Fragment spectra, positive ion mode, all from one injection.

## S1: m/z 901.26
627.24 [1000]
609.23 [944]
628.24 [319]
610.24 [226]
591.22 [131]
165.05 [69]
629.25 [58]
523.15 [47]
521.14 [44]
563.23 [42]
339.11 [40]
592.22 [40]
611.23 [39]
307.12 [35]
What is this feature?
[2M+H]+ of C20H22N2O10; a weak lead is COc1cc(O)cc(C)c1C(=O)OC1C(CO)OC(n2ccc(=O)[nH]c2=O)C1OC(C)=O or something close to it. This ion alone may not settle the call. (p = 0.57). RT 3.0 min.

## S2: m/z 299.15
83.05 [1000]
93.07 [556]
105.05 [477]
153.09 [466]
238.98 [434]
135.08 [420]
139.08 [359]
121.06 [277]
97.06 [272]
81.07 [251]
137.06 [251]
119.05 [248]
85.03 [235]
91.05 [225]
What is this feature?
Tentative composition C15H23O6+. RT 2.2 min.

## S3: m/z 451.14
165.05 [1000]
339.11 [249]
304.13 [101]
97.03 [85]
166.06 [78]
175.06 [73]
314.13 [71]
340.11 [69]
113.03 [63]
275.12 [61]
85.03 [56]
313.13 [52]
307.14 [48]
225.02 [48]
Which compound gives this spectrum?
[M+H]+ of C20H22N2O10; probably COc1cc(O)cc(C)c1C(=O)OC1C(CO)OC(n2ccc(=O)[nH]c2=O)C1OC(C)=O or a near isomer. Class: Pyrimidine nucleosides. (p = 0.74). RT 2.9 min.
Candidates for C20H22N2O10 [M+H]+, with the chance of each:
COc1cc(O)cc(C)c1C(=O)OC1C(CO)OC(n2ccc(=O)[nH]c2=O)C1OC(C)=O 0.45
kipukasin C, COc1cc(C)c(C(=O)OC2C(CO)OC(n3ccc(O)nc3=O)C2OC(C)=O)c(O)c1 0.08
none of these 0.47

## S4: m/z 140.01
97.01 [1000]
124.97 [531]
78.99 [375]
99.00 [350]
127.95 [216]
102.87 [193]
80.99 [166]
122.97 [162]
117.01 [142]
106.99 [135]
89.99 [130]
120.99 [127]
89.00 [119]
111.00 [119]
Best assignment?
Tentative composition C2H7NO4P+. RT 2.4 min.

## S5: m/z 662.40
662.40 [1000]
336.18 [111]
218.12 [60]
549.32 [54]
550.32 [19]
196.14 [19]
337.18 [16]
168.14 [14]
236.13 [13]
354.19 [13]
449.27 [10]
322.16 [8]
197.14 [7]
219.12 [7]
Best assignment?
[M+Na]+ of C33H57N3O9; a weak lead is Enniatin B, CC(C)C1OC(=O)C(C(C)C)N(C)C(=O)C(C(C)C)OC(=O)C(C(C)C)N(C)C(=O)C(C(C)C)OC(=O)C(C(C)C)N(C)C1=O or something close to it. Class: Peptidomimetics. (p = 0.62). RT 4.3 min.
Candidates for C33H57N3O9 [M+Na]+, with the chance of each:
Enniatin B, CC(C)C1OC(=O)C(C(C)C)N(C)C(=O)C(C(C)C)OC(=O)C(C(C)C)N(C)C(=O)C(C(C)C)OC(=O)C(C(C)C)N(C)C1=O 0.41
none of these 0.59

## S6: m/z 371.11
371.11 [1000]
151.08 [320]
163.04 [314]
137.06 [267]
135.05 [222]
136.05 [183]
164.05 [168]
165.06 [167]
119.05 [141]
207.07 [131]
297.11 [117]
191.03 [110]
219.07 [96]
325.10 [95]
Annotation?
Tentative composition C20H19O7+. (p = 0.80). RT 3.2 min.

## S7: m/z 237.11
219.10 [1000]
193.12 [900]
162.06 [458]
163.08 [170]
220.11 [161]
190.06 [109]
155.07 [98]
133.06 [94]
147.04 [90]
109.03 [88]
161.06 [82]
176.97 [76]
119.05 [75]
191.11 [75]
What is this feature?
Tentative composition C13H17O4+. (p = 0.80). RT 3.2 min.

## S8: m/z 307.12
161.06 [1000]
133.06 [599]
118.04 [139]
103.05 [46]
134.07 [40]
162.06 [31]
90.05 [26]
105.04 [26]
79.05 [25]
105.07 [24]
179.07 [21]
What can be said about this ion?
Tentative composition C16H19O6+. (p = 0.70). RT 2.5 min.
Candidates, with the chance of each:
COc1ccc(C=CC(=O)OC2COC3C(O)COC23)cc1 as [M+H]+ 0.07
COc1ccc(C=CC(=O)OC2C(O)C(C)OC(O)C2O)cc1 as [M+H-H2O]+ 0.05
COc1ccc(C=CC(=O)OC2C(O)OC(C)C(O)C2O)cc1 as [M+H-H2O]+ 0.05
COc1ccc(C=CC(=O)OC2C(C)OC(O)C(O)C2O)cc1 as [M+H-H2O]+ 0.05
none of these 0.78

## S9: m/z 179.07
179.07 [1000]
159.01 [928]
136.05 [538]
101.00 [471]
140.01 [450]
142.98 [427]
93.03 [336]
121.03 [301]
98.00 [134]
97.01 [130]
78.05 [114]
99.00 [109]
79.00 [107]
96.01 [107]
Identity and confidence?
Tentative composition C10H11O3+. RT 2.7 min.

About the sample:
Instrument: Maxis II HD Bruker q-TOF
Preparation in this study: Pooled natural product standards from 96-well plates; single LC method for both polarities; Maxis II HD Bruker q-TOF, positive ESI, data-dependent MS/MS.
Run type: standard
Study: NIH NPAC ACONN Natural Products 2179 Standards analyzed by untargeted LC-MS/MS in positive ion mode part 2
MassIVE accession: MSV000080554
